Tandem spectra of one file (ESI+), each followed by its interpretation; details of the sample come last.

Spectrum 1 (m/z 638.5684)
263.305 7
283.256 28
311.272 32 C23H35+
337.235 51 C20H33O4+
339.251 67 C20H35O4+
341.269 100 C20H37O4+
603.501 90
620.581 19
621.520 50
638.571 23 C39H76NO5+ (precursor)
ID: Ion formula probably C39H76NO5+. RT = 23.4 min

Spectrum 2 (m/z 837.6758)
146.982 22 C2H5NaO4P+
632.633 7 C42H82NO2+
653.597 2
654.614 100
778.607 50 C44H86NNaO6P+ loss of C3H9N
837.679 4 C47H95N2NaO6P+ (precursor)
ID: Probably SM 42:1;O2, C47H95N2O6P, as [M+Na]+. (p = 0.83). RT = 23.4 min

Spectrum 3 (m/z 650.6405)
95.085 2
266.284 17 C18H36N+
268.300 3
284.294 34 C18H38NO+
302.305 8 C18H40NO2+
349.346 2
366.372 3
614.623 7 C42H80NO+ loss of 2 H2O
632.633 100 C42H82NO2+ loss of H2O
650.644 2 C42H84NO3+ (precursor)
ID: Tentatively the lipid Cer 42:1;O2 (C42H83NO3, [M+H]+). (p = 0.67). RT = 24.5 min

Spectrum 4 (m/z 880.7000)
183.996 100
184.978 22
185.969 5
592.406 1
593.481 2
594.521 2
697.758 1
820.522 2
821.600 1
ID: Ion formula probably C52H97NO7P+. What was isolated is the M+2 isotope of that ion. RT = 23.7 min

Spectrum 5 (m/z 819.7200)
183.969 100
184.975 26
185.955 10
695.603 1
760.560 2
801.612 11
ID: Ion formula probably C47H98N2O6P+. What was isolated is the M+2 isotope of that ion. RT = 24.4 min

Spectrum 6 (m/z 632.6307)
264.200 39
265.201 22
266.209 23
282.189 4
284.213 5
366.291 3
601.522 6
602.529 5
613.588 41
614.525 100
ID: Ion formula C42H82NO2+; adduct and structure open. A better scan would help confirm this. Some main peaks are unassigned, so the spectrum may be mixed. RT = 24.2 min

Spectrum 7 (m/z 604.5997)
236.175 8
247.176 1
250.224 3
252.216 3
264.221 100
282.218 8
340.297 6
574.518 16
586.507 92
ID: Ion formula C40H78NO2+; adduct and structure open. A better scan would help confirm this. Some main peaks are unassigned, so the spectrum may be mixed. RT = 24.3 min

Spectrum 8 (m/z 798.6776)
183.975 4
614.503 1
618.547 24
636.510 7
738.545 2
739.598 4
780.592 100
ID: Ion formula C47H92NO8+; adduct and structure open. A better scan would help confirm this. Some main peaks are unassigned, so the spectrum may be mixed. RT = 23.8 min

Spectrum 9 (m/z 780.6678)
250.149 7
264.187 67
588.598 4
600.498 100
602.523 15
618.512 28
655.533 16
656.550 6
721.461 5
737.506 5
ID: Ion formula C47H90NO7+; adduct and structure open. A better scan would help confirm this. RT = 23.9 min

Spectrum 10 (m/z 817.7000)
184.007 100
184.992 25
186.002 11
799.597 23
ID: Ion formula probably C47H96N2O6P+. What was isolated is the M+2 isotope of that ion. RT = 24.2 min

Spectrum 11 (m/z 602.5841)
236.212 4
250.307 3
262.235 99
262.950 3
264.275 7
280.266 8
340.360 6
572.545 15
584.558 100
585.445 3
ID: Ion formula C40H76NO2+; adduct and structure open. A better scan would help confirm this. RT = 23.5 min

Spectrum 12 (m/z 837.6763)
146.981 11 C2H5NaO4P+
614.623 2
632.633 2
654.615 100
655.624 3
778.607 46 C44H86NNaO6P+ loss of C3H9N
779.614 1
837.680 4 C47H95N2NaO6P+ (precursor)
ID: Probably SM 42:1;O2, C47H95N2O6P, as [M+Na]+. (p = 0.83). RT = 24.0 min

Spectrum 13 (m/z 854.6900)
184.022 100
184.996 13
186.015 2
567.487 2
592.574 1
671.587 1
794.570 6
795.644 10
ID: Ion formula probably C50H97NO7P+. A better scan would help confirm this. RT = 23.8 min

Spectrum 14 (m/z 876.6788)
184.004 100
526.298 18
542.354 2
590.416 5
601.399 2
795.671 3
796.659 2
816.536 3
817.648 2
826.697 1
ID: Ion formula probably C52H95NO7P+. A better scan would help confirm this. RT = 23.5 min

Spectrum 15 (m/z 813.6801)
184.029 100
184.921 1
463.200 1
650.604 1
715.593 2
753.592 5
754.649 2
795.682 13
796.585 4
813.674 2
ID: Ion formula probably C47H94N2O6P+. A better scan would help confirm this. RT = 23.8 min

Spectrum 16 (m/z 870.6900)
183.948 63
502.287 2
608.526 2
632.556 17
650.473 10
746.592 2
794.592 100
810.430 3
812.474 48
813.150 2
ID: Ion formula probably C50H97NO8P+. A better scan would help confirm this. Some main peaks are unassigned, so the spectrum may be mixed. RT = 24.2 min

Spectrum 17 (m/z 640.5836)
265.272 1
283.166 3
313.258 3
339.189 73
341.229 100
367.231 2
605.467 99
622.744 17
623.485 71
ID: Ion formula probably C39H78NO5+. Some main peaks are unassigned, so the spectrum may be mixed. RT = 24.1 min

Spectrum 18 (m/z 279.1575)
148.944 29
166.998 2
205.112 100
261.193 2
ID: Ion formula C16H23O4+; adduct and structure open. A better scan would help confirm this. Some main peaks are unassigned, so the spectrum may be mixed. RT = 24.5 min

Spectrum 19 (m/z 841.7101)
184.006 100
184.798 2
632.643 1
657.750 2
780.034 2
780.724 11
781.629 52 C46H88NO6P+•
782.597 24
812.521 2
823.696 22
ID: Probably SM 44:2;O2, C49H97N2O6P, as [M+H]+. A better scan would help confirm this. (p = 0.79). RT = 24.1 min

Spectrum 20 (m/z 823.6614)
146.982 15 C2H5NaO4P+
600.608 2
618.618 3
640.599 100
641.602 32
764.592 48 C43H84NNaO6P+ loss of C3H9N
765.594 16
823.666 4 C46H93N2NaO6P+ (precursor)
ID: C46H93N2NaO6P+; most likely C46H93N2O6P as [M+Na]+. No structure assigned. (p = 0.90). RT = 23.5 min

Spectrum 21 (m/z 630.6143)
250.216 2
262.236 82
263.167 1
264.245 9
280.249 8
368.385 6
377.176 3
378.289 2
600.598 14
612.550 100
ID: Ion formula probably C42H80NO2+. A better scan would help confirm this. Some main peaks are unassigned, so the spectrum may be mixed. RT = 24.5 min

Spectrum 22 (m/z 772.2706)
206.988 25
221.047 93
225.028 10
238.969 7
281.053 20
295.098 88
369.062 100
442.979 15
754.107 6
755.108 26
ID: Likely siloxane background ion. A better scan would help confirm this. (p = 0.93). RT = 23.7 min

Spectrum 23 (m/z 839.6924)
146.981 25 C2H5NaO4P+
184.073 1
634.648 8 C42H84NO2+
655.608 2
656.629 100
780.622 61 C44H88NNaO6P+ loss of C3H9N
839.693 6 C47H97N2NaO6P+ (precursor)
ID: C47H97N2NaO6P+; most likely C47H97N2O6P as [M+Na]+. No structure assigned. (p = 0.76). RT = 24.4 min

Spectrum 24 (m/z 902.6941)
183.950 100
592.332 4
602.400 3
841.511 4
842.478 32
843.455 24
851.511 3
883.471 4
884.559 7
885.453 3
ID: Ion formula probably C54H97NO7P+. A better scan would help confirm this. Some main peaks are unassigned, so the spectrum may be mixed. RT = 23.5 min

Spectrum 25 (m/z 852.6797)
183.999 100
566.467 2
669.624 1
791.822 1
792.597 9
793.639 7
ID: Ion formula probably C50H95NO7P+. A better scan would help confirm this. RT = 23.7 min

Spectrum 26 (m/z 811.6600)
146.981 10 C2H5NaO4P+
184.073 15
606.617 3
627.587 2
628.599 58
751.573 2
752.591 100 C42H84NNaO6P+ loss of C3H9N
811.665 26 C45H93N2NaO6P+ (precursor)
ID: Probably SM 40:0;O2, C45H93N2O6P, as [M+Na]+. (p = 0.77). RT = 23.4 min

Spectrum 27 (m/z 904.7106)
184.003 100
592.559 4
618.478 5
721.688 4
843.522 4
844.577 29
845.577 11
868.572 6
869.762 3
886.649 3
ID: Tentatively the lipid PC O-46:6 (C54H98NO7P, [M+H]+). A better scan would help confirm this. (p = 0.68). RT = 23.8 min

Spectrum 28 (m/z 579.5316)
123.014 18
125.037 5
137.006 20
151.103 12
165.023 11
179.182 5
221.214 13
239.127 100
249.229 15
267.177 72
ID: Ion formula C37H71O4+; adduct and structure open. A better scan would help confirm this. RT = 24.0 min

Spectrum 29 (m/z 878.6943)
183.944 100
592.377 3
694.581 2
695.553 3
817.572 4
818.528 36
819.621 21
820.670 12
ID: Ion formula probably C52H97NO7P+. A better scan would help confirm this. Some main peaks are unassigned, so the spectrum may be mixed. RT = 23.8 min

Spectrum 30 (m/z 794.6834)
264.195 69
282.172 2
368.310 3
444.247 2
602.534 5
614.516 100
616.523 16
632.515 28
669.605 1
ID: Ion formula C48H92NO7+; adduct and structure open. A better scan would help confirm this. RT = 24.2 min

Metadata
Species: Homo sapiens
MS platform: LTQ Velos ETD
Study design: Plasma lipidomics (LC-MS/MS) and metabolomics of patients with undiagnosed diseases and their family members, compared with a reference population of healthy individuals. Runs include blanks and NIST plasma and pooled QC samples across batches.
Method: LC-MS/MS lipidomics, positive mode
Clinical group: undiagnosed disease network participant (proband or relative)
Material: blood plasma
Title: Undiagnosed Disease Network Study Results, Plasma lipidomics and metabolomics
